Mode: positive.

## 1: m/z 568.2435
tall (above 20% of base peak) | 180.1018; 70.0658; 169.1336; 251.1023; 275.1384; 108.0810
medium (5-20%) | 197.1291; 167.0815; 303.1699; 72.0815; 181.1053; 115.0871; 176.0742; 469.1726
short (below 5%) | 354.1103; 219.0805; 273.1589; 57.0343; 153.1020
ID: Tentative formulas, best first: C26H31FN9O5+ (97% of fragment height). Top candidate: [M+H]+ of C26H30FN9O5. If C26H31FN9O5+: fragments: 469.1726 C24H21N8O3+, 354.1103 C18H16N3O5+, 275.1384 C8H16FN8O2+, 273.1589 C9H18FN8O+, 219.0805 C16H11O+, 180.1018 C10H14NO2+, 169.1336 C9H17N2O+, 167.0815 C8H11N2O2+, 153.1020 C8H13N2O+, 115.0871 C5H11N2O+, 108.0810 C7H10N+, 72.0815 C4H10N+, 70.0658 C4H8N+, 57.0343 C3H5O+. Observed at 274 s.

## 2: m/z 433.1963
tall (above 20% of base peak) | 266.1018; 166.0862 [C9H12NO2+]; 294.0968 [C14H16NO6+]; 248.0923 [C13H14NO4+]; 433.2005 [C22H29N2O7+ (precursor)]; 290.1042
medium (5-20%) | 220.0961; 206.0818 [C11H12NO3+]; 138.0910 [C8H12NO+]; 101.0236 [C4H5O3+]; 109.1013 [C8H13+]; 124.0756 [C7H10NO+]; 148.0752 [C9H10NO+]; 81.0704 [C6H9+]; 416.1716 [C22H26NO7+]; 202.0848; 276.0861; 398.1599 [C22H24NO6+]; 119.0859 [C9H11+]; 145.1007 [C11H13+]; 188.0703 [C11H10NO2+]; 262.1076 [C14H16NO4+]; 160.0753 [C10H10NO+]; 388.1732; 107.0857 [C8H11+]; 415.1895; 159.1170 [C12H15+]; 230.0807 [C13H12NO3+]
ID: Ion formula C22H29N2O7+; adduct and structure open. Estimated probability 0.92. Observed at 243 s.

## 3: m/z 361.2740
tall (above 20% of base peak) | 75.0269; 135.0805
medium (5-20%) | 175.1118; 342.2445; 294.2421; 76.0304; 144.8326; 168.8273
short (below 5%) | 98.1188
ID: Ion formula C23H37O3+; adduct and structure open. This scan alone may not settle the call. Much of the strong signal is not assigned to this ion. Observed at 364 s.

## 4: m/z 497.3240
tall (above 20% of base peak) | 155.0104 [C3H8O5P+]; 98.9847 [H4O4P+]
medium (5-20%) | 229.0481 [C6H14O7P+]; 415.8654; 173.0207 [C3H10O6P+]; 336.1606; 129.9917; 97.1017 [C7H13+]; 374.9228; 233.9128; 113.0193; 58.9374
ID: Tentatively the lipid LPG O-18:1 (C24H49O8P, [M+H]+). Estimated probability 0.54. Observed at 447 s.

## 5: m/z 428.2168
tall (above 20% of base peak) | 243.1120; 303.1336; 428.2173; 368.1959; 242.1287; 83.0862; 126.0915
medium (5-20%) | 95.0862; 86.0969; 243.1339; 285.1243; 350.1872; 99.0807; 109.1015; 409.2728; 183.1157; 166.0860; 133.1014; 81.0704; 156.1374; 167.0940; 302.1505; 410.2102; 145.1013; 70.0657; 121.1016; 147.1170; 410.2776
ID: Mass differences fit C2H4O2 to 368.1959. Small ions: 147.1170 C11H15+, 145.1013 C11H13+, 133.1014 C10H13+, 126.0915 C7H12NO+, 121.1016 C9H13+, 109.1015 C8H13+, 99.0807 C6H11O+, 95.0862 C7H11+, 86.0969 C5H12N+, 83.0862 C6H11+, 81.0704 C6H9+, 70.0657 C4H8N+. Observed at 213 s.

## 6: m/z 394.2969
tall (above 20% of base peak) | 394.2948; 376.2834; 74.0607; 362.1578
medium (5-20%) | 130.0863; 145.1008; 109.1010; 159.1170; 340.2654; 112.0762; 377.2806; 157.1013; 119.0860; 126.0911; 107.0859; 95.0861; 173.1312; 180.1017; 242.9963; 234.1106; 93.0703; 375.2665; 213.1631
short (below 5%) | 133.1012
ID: Mass differences fit 3 H2O to 340.2654. Small ions: 159.1170 C12H15+, 157.1013 C12H13+, 133.1012 C10H13+, 130.0863 C6H12NO2+, 119.0860 C9H11+, 112.0762 C6H10NO+, 109.1010 C8H13+, 107.0859 C8H11+, 95.0861 C7H11+, 93.0703 C7H9+, 74.0607 C3H8NO+. Observed at 219 s.

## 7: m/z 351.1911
tall (above 20% of base peak) | 182.1175 [C10H16NO2+]; 122.0966 [C8H12N+]; 247.1803 [C15H23N2O+]
medium (5-20%) | 166.0866 [C9H12NO2+]; 164.1067 [C10H14NO+]; 126.0915 [C7H12NO+]; 307.2010; 81.0703 [C6H9+]; 83.0863 [C6H11+]; 209.1328 [C16H17+]; 180.1020 [C10H14NO2+]; 119.0856 [C9H11+]; 105.0700 [C8H9+]; 315.1954; 333.1680; 183.1197; 155.0854 [C12H11+]
short (below 5%) | 93.0704 [C7H9+]; 157.1010 [C12H13+]; 226.1066; 95.0859 [C7H11+]; 107.0856 [C8H11+]
ID: Best ion formula, uncertain: C18H27N2O5+. Estimated probability 0.83. Observed at 225 s.

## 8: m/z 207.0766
tall (above 20% of base peak) | 162.0548 [C9H8NO2+]; 207.0768 [C10H11N2O3+ (precursor)]
medium (5-20%) | 149.1069; 110.0718; 134.1447; 108.9308; 55.9591
short (below 5%) | 55.9452
ID: Likely formula C10H10N2O3 ([M+H]+, ion C10H11N2O3+). Estimated probability 0.82. Observed at 82 s.

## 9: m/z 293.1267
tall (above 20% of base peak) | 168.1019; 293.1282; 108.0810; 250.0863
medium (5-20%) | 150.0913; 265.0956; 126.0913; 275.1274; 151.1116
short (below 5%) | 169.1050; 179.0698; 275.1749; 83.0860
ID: Small ions: 151.1116 C10H15O+, 150.0913 C9H12NO+, 126.0913 C7H12NO+, 108.0810 C7H10N+. Observed at 265 s.

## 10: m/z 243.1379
tall (above 20% of base peak) | 243.1391 [C16H19O2+ (precursor)]; 135.1167 [C10H15+]; 147.1164 [C11H15+]; 149.1327; 109.1014 [C8H13+]; 173.1327 [C13H17+]; 161.1322 [C12H17+]; 187.1484 [C14H19+]; 133.1015 [C10H13+]; 215.1417; 95.0858 [C7H11+]; 239.9404; 145.1017 [C11H13+]; 206.0286; 121.1010 [C9H13+]
medium (5-20%) | 159.1165 [C12H15+]; 78.8888; 81.0704 [C6H9+]
ID: Best ion formula, uncertain: C16H19O2+. Estimated probability 0.87. Observed at 354 s.

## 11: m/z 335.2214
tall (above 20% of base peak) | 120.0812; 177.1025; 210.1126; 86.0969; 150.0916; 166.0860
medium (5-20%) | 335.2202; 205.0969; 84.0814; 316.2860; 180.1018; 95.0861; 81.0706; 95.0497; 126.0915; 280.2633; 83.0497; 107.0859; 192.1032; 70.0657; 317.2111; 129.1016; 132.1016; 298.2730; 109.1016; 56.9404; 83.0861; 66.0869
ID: Small ions: 126.0915 C7H12NO+, 120.0812 C8H10N+, 109.1016 C8H13+, 107.0859 C8H11+, 95.0861 C7H11+, 95.0497 C6H7O+, 86.0969 C5H12N+, 84.0814 C5H10N+, 83.0861 C6H11+, 83.0497 C5H7O+, 81.0706 C6H9+, 70.0657 C4H8N+. Observed at 179 s.

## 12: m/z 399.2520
tall (above 20% of base peak) | 273.1592; 274.1623; 145.1012 [C11H13+]; 126.0915; 159.1168 [C12H15+]; 95.0859 [C7H11+]; 381.2790
medium (5-20%) | 83.0861 [C6H11+]; 381.2383; 81.0707 [C6H9+]; 157.1010 [C12H13+]; 109.1016 [C8H13+]; 211.1482 [C16H19+]; 129.0910 [C7H13O2+]; 119.0854 [C9H11+]; 197.1331 [C15H17+]; 363.2321 [C25H31O2+]; 171.1167 [C13H15+]; 133.1012 [C10H13+]; 163.1118 [C11H15O+]; 183.1176 [C14H15+]; 93.0703 [C7H9+]; 131.0855 [C10H11+]; 267.1736; 161.0966 [C11H13O+]; 189.1290; 105.0705 [C8H9+]; 109.0647 [C7H9O+]
ID: Best ion formula, uncertain: C25H35O4+. Estimated probability 0.79. Observed at 222 s.

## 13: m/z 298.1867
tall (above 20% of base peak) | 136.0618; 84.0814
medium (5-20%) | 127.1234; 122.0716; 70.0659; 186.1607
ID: Small ions: 136.0618 C5H6N5+, 127.1234 C7H15N2+, 122.0716 C6H8N3+, 84.0814 C5H10N+. Tentative formulas, best first: C13H24N5O3+ (90% of fragment height). Observed at 58 s.

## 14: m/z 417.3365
tall (above 20% of base peak) | 137.0598 [C8H9O2+]
medium (5-20%) | 191.1063 [C12H15O2+]; 177.0914 [C11H13O2+]; 123.1171 [C9H15+]; 106.9223; 136.1621; 93.1097
ID: Best ion formula, uncertain: C27H45O3+. Estimated probability 0.88. Observed at 432 s.

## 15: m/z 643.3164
tall (above 20% of base peak) | 180.1017 [C10H14NO2+]; 150.0912 [C9H12NO+]; 351.2270; 275.1750 [C16H23N2O2+]
medium (5-20%) | 500.2213 [C26H34N3O5S+]; 375.1385 [C19H23N2O4S+]; 126.0919 [C7H12NO+]; 210.0585 [C10H12NO2S+]; 55.0550 [C4H7+]; 83.0862 [C6H11+]; 164.0696; 209.7648; 423.8400; 393.1717 [C24H25O5+]; 321.2499 [C14H33N4O4+]; 164.0536 [C9H10NS+]; 335.1421; 223.8613
short (below 5%) | 86.0971 [C5H12N+]; 59.8877
ID: Likely formula C33H46N4O7S ([M+H]+, ion C33H47N4O7S+). Likely class: Tetrapyrroles and derivatives. Estimated probability 0.86. Observed at 270 s.

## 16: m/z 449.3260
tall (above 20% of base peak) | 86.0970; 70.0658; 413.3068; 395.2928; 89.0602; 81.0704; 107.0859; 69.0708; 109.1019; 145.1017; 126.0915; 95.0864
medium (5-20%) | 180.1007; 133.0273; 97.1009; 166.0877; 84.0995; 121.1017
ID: Mass differences fit 2 H2O to 413.3068. Small ions: 145.1017 C11H13+, 126.0915 C7H12NO+, 121.1017 C9H13+, 109.1019 C8H13+, 107.0859 C8H11+, 97.1009 C7H13+, 89.0602 C4H9O2+, 86.0970 C5H12N+, 81.0704 C6H9+, 70.0658 C4H8N+. Observed at 206 s.

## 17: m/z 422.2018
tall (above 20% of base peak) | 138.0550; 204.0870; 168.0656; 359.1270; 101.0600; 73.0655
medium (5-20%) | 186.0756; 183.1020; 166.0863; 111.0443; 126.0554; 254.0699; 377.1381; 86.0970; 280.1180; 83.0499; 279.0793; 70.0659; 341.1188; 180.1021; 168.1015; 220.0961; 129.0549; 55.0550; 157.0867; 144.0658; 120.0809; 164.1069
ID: Small ions: 168.0656 C8H10NO3+, 157.0867 C8H13O3+, 144.0658 C6H10NO3+, 138.0550 C7H8NO2+, 129.0549 C6H9O3+, 126.0554 C6H8NO2+, 120.0809 C8H10N+, 111.0443 C6H7O2+, 101.0600 C5H9O2+, 86.0970 C5H12N+, 83.0499 C5H7O+, 73.0655 C4H9O+. Observed at 194 s.

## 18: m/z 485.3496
tall (above 20% of base peak) | 89.0602; 121.0652 [C8H9O+]; 133.0861; 71.0864 [C5H11+]; 165.0911 [C10H13O2+]; 80.9484; 85.1018 [C6H13+]; 291.2319 [C19H31O2+]
medium (5-20%) | 247.2054 [C17H27O+]; 57.0706 [C4H9+]; 147.0806 [C10H11O+]; 359.2029; 87.0447 [C4H7O2+]; 282.7305; 299.9016; 177.1126
ID: [M+H]+ of C27H48O7; a weak lead is CCCCCCCCCc1ccc(OCCOCCOCCOCCOCCOCCO)cc1 or something close to it. Likely class: Phenol ethers. Estimated probability 0.53. Observed at 383 s.
Structure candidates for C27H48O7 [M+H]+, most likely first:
CCCCCCCCCc1ccc(OCCOCCOCCOCCOCCOCCO)cc1, p=0.17
CCCCCCC(C)(C)c1ccc(OCCOCCOCCOCCOCCOCCO)cc1, p=0.12
CCC(C)CCC(CC)c1ccc(OCCOCCOCCOCCOCCOCCO)cc1, p=0.04
other, p=0.67

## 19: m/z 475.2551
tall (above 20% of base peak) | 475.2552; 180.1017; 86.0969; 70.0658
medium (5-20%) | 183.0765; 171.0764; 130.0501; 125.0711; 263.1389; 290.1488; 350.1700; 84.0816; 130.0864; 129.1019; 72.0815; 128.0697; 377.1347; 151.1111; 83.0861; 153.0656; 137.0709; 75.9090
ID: Small ions: 171.0764 C7H11N2O3+, 137.0709 C7H9N2O+, 130.0864 C6H12NO2+, 130.0501 C5H8NO3+, 125.0711 C6H9N2O+, 86.0969 C5H12N+, 83.0861 C6H11+, 70.0658 C4H8N+. Tentative formulas, best first: C24H35N4O6+ (80% of fragment height). Observed at 196 s.

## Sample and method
Sample origin: Rattus norvegicus
Acquired on: Q Exactive
Preparation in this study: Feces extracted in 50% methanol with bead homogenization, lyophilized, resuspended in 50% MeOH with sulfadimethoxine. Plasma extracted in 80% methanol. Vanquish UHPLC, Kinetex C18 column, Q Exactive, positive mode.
Latitude and longitude as deposited: 42.06 N, 87.67 W
Material: feces
Method: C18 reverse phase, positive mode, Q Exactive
Treatment: prebiotic diet (GOS and polydextrose)
Sleep: sleep deprivation
Extract: methanol-water methanol-water (1:1)
Strain: Sprague Dawley
Time: time point 3
Dataset: ONR Primary - Stool and Plasma
Keywords: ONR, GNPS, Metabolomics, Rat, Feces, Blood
